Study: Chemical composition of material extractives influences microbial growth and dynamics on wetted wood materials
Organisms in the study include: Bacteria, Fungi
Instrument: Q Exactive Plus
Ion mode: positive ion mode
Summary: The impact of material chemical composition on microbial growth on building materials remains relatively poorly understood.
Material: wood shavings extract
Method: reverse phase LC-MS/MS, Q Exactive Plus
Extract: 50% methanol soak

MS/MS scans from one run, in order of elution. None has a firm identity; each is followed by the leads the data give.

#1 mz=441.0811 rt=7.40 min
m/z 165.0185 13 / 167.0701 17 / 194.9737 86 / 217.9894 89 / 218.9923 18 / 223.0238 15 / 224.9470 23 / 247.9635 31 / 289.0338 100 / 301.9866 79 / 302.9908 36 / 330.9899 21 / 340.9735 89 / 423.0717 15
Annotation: Ion formula C22H17O10+; adduct and structure open. This scan alone may not settle the call. Much of the strong signal is not assigned to this ion.

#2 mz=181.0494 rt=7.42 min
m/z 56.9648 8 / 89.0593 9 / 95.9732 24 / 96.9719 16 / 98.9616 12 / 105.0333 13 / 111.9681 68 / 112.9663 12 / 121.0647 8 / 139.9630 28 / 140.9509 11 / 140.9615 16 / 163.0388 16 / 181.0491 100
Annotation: Best ion formula, uncertain: C9H9O4+. Much of the strong signal is not assigned to this ion.

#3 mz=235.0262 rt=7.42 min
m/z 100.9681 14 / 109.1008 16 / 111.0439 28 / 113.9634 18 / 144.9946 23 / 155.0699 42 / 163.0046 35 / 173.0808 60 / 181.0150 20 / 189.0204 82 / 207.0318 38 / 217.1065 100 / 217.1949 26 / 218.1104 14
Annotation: Mass differences fit CO to 207.0318, CH2O2 to 189.0204, SO3 to 155.0699. Low-mass fragments fit 155.0699 C8H11O3+, 111.0439 C6H7O2+. No confident formula. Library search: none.

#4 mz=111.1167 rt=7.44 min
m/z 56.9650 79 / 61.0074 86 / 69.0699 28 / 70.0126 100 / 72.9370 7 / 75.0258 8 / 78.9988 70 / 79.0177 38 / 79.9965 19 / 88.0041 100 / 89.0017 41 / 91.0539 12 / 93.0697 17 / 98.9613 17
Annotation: Best ion formula, uncertain: C8H15+. The call may need more than this one scan. Much of the strong signal is not assigned to this ion.

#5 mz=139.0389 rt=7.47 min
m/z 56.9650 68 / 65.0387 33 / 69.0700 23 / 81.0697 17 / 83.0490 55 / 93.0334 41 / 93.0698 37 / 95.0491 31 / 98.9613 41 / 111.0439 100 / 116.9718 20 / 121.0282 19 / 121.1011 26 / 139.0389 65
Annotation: Ion formula C7H7O3+; adduct and structure open.

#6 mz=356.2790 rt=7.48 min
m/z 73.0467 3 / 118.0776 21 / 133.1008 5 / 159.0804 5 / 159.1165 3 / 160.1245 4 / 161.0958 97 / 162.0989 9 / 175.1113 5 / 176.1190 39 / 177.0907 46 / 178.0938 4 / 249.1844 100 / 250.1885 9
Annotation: Best ion formula, uncertain: C20H38NO4+.
Assigned peaks: m/z 118.0776 C9H10+•; m/z 133.1008 C10H13+; m/z 159.0804 C11H11O+; m/z 161.0958 C11H13O+; m/z 175.1113 C12H15O+; m/z 176.1190 C12H16O+•; m/z 177.0907 C11H13O2+

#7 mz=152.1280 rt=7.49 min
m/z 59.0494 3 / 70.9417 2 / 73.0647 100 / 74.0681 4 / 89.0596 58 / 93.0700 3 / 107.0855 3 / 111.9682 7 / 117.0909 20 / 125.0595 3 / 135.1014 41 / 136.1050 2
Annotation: Tentatively 2-(2-Ethoxyethoxy)ethanol, CCOCCOCCO (C6H14O3, [M+NH4]+). Class: Organooxygen compounds.
Assigned peaks: m/z 73.0647 C4H9O+ loss of C2H9NO2; m/z 89.0596 C4H9O2+ loss of C2H9NO; m/z 117.0909 C6H13O2+ loss of H2O + NH3; m/z 135.1014 C6H15O3+ loss of NH3
Candidates for C6H14O3 [M+NH4]+, with the chance of each: 2-(2-Ethoxyethoxy)ethanol, CCOCCOCCO 50%; other 50%

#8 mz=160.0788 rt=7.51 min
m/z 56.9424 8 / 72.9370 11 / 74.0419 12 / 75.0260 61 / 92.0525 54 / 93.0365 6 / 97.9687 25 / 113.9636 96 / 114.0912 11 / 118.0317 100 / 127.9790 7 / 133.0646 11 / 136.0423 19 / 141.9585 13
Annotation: Mass differences fit C3H6 to 118.0317. Low-mass fragments fit 114.0912 C6H12NO+. No confident formula. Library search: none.

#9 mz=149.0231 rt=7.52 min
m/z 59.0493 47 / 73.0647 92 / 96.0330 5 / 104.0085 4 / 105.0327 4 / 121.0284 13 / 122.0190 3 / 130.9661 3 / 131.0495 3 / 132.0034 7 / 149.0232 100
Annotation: Best ion formula, uncertain: C8H5O3+. This scan alone may not settle the call. Much of the strong signal is not assigned to this ion.

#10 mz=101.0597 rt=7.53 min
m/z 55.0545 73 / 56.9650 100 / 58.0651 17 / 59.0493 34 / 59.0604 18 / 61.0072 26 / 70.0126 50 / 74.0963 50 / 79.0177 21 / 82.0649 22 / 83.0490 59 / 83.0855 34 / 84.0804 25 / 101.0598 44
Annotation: Mass differences fit H2O to 83.0490, C2H2O to 59.0493, CH2O2 to 55.0545. Low-mass fragments fit 83.0490 C5H7O+, 59.0604 C2H7N2+, 59.0493 C3H7O+, 55.0545 C4H7+. No confident formula. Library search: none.

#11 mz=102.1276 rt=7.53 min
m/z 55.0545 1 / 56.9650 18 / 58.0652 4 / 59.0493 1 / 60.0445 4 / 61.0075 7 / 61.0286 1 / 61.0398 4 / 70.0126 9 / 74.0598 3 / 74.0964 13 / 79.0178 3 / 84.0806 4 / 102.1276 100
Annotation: Ion formula C6H16N+; adduct and structure open.

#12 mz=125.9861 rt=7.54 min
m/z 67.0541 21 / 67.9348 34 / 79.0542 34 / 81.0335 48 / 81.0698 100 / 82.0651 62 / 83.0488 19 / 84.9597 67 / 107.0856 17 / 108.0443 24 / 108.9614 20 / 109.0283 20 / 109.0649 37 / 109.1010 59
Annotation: No confident formula. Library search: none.

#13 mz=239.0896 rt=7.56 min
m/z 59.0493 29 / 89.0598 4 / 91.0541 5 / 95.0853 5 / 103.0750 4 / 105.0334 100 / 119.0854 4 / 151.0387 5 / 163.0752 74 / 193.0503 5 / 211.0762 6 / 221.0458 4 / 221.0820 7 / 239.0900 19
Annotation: Tentatively Lactone G (AA-DEG), O=C1CCCCC(=O)OCCOCCO1 (C10H16O5, [M+Na]+). This ion alone may not settle the call.
Assigned peaks: m/z 59.0493 C3H7O+; m/z 89.0598 C4H9O2+; m/z 91.0541 C7H7+; m/z 95.0853 C7H11+; m/z 103.0750 C5H11O2+; m/z 105.0334 C7H5O+; m/z 151.0387 C8H7O3+ loss of C2H9NaO2; m/z 163.0752 C10H11O2+ loss of H5NaO3; m/z 239.0900 C10H16NaO5+ (precursor)

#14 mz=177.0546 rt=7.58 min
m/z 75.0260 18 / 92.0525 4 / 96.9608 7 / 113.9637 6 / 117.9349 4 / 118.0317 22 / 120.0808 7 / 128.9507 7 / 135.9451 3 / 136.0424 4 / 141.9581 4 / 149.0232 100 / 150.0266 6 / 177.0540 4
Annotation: [M+H-H2O]+ of C10H10O4; probably Monoethyl phthalate, CCOC(=O)c1ccccc1C(=O)O or a near isomer.
Assigned peaks: m/z 149.0232 C8H5O3+ loss of C2H4; m/z 177.0540 C10H9O3+ (precursor)
Candidates for C10H10O4 [M+H-H2O]+, with the chance of each: Monoethyl phthalate, CCOC(=O)c1ccccc1C(=O)O 50%; other 50%

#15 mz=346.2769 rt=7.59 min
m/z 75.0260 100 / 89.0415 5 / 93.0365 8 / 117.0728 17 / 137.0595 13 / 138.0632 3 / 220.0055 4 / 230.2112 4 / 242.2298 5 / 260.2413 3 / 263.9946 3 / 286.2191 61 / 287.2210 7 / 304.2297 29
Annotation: Mass differences fit C3H6 to 304.2297. Formula candidates: C19H40NO2S+ (score 0.22, explains 76%). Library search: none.

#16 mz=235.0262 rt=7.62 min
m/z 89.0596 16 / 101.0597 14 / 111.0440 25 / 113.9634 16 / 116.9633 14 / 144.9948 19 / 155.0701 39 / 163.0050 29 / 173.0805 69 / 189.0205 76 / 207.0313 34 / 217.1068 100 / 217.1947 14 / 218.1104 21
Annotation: Mass differences fit CO to 207.0313, CH2O2 to 189.0205, SO3 to 155.0701. Low-mass fragments fit 155.0701 C8H11O3+, 111.0440 C6H7O2+, 101.0597 C5H9O2+, 89.0596 C4H9O2+. No confident formula. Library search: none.

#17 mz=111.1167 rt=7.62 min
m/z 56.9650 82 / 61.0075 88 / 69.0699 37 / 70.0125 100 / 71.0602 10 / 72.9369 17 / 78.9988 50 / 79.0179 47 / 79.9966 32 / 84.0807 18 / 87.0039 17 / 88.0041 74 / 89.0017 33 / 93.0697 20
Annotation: Mass differences fit C3H6 to 69.0699. Low-mass fragments fit 69.0699 C5H9+. No confident formula. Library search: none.

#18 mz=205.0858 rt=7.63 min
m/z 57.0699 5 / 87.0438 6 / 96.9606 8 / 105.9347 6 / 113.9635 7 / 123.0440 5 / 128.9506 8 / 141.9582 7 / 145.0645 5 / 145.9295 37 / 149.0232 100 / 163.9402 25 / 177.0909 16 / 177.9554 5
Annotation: Tentatively Monobutyl phthalate, CCCCOC(=O)c1ccccc1C(=O)O or a related isomer (C12H14O4, [M+H-H2O]+).
Assigned peaks: m/z 57.0699 C4H9+; m/z 87.0438 C4H7O2+; m/z 123.0440 C7H7O2+ loss of C5H6O; m/z 145.0645 C10H9O+ loss of C2H4O2; m/z 149.0232 C8H5O3+ loss of C4H8; m/z 177.0909 C11H13O2+ loss of CO
Candidates for C12H14O4 [M+H-H2O]+, with the chance of each: Monobutyl phthalate, CCCCOC(=O)c1ccccc1C(=O)O 26%; other 74%

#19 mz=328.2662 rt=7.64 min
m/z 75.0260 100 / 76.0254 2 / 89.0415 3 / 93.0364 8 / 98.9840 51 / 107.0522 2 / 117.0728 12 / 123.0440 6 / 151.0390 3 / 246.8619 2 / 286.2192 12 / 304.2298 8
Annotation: Mass differences fit C3H6 to 286.2192. Low-mass fragments fit 123.0440 C7H7O2+. No confident formula. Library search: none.

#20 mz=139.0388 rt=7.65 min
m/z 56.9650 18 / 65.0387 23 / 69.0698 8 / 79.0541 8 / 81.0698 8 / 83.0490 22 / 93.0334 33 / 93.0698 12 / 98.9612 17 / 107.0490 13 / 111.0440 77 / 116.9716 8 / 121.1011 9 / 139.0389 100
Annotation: Tentatively 3,4-Dihydroxybenzaldehyde, O=Cc1ccc(O)c(O)c1 or a related isomer (C7H6O3, [M+H]+).
Assigned peaks: m/z 65.0387 C5H5+ loss of C2H2O3; m/z 83.0490 C5H7O+ loss of C2O2; m/z 93.0334 C6H5O+ loss of CH2O2; m/z 111.0440 C6H7O2+ loss of CO; m/z 139.0389 C7H7O3+ (precursor)
Candidates for C7H6O3 [M+H]+, with the chance of each: 3,4-Dihydroxybenzaldehyde, O=Cc1ccc(O)c(O)c1 30%; 2,3-Dihydroxybenzaldehyde, O=Cc1cccc(O)c1O 6%; 2,5-Dihydroxybenzaldehyde, O=Cc1cc(O)ccc1O 4%; other 60%

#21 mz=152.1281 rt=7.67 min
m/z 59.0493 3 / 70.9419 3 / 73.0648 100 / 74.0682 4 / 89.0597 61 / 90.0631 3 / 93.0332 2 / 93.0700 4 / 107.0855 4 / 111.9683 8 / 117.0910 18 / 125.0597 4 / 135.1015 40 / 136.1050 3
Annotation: Tentatively 2-(2-Ethoxyethoxy)ethanol, CCOCCOCCO (C6H14O3, [M+NH4]+). Class: Organooxygen compounds.
Assigned peaks: m/z 73.0648 C4H9O+ loss of C2H9NO2; m/z 89.0597 C4H9O2+ loss of C2H9NO; m/z 117.0910 C6H13O2+ loss of H2O + NH3; m/z 135.1015 C6H15O3+ loss of NH3
Candidates for C6H14O3 [M+NH4]+, with the chance of each: 2-(2-Ethoxyethoxy)ethanol, CCOCCOCCO 50%; other 50%

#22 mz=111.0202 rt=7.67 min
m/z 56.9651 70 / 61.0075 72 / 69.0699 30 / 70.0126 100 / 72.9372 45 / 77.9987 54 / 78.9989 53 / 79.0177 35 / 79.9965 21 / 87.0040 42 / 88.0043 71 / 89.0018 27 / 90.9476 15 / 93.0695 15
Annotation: No confident formula. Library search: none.

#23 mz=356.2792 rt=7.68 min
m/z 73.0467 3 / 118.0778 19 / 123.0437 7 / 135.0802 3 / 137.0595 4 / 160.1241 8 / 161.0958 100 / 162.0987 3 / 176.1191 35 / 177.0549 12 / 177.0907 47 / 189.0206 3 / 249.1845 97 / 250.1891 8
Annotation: Tentatively 1,4-bis(2-tert-butylperoxypropan-2-yl)benzene, CC(C)(C)OOC(C)(C)c1ccc(C(C)(C)OOC(C)(C)C)cc1 (C20H34O4, [M+NH4]+).
Assigned peaks: m/z 118.0778 C9H10+•; m/z 123.0437 C7H7O2+; m/z 137.0595 C8H9O2+; m/z 161.0958 C11H13O+; m/z 176.1191 C12H16O+•; m/z 177.0907 C11H13O2+
Candidates for C20H34O4 [M+NH4]+, with the chance of each: 1,4-bis(2-tert-butylperoxypropan-2-yl)benzene, CC(C)(C)OOC(C)(C)c1ccc(C(C)(C)OOC(C)(C)C)cc1 56%; other 44%

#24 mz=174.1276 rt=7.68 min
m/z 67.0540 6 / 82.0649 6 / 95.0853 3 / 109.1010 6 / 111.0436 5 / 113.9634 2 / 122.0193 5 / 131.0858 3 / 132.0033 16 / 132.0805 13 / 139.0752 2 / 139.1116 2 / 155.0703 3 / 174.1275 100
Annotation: Best ion formula, uncertain: C12H16N+. The call may need more than this one scan.

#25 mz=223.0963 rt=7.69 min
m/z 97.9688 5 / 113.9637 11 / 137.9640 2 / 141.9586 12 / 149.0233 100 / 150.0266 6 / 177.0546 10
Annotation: Tentatively Diethyl phthalate, CCOC(=O)c1ccccc1C(=O)OCC (C12H14O4, [M+H]+). Class: Benzene and substituted derivatives.
Assigned peaks: m/z 149.0233 C8H5O3+ loss of C4H10O; m/z 177.0546 C10H9O3+ loss of C2H6O
Candidates for C12H14O4 [M+H]+, with the chance of each: Diethyl phthalate, CCOC(=O)c1ccccc1C(=O)OCC 58%; other 42%

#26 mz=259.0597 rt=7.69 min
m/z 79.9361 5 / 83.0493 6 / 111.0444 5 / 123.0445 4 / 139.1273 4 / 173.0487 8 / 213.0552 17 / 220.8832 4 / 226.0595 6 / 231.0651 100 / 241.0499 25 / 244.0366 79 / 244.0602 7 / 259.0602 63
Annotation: Likely formula C14H10O5 ([M+H]+, ion C14H11O5+).
Assigned peaks: m/z 111.0444 C6H7O2+; m/z 123.0445 C7H7O2+; m/z 213.0552 C13H9O3+ loss of CH2O2; m/z 231.0651 C13H11O4+ loss of CO; m/z 241.0499 C14H9O4+ loss of H2O; m/z 244.0366 C13H8O5+•; m/z 259.0602 C14H11O5+ (precursor)
Candidates for C14H10O5 [M+H]+, with the chance of each: Cc1c2cc(O)c(=O)cc-2oc2cc(O)c(O)cc12 19%; other 81%

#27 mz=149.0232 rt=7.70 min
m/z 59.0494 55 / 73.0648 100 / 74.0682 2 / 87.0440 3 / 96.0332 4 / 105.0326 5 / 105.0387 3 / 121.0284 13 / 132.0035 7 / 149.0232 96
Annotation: Best ion formula, uncertain: C8H5O3+. This scan alone may not settle the call. Much of the strong signal is not assigned to this ion.

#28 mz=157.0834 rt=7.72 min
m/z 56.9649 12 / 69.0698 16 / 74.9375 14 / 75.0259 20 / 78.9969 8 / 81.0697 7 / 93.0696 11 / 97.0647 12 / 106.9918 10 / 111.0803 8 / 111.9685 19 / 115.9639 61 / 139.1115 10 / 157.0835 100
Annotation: Ion formula C6H14NaO3+; adduct and structure open. This ion alone may not settle the call. Much of the strong signal is not assigned to this ion.

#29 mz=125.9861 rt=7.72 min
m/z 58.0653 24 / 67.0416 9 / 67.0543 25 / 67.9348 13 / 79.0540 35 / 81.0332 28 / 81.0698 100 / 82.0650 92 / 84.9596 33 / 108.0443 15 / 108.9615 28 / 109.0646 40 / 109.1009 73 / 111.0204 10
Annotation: No confident formula. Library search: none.
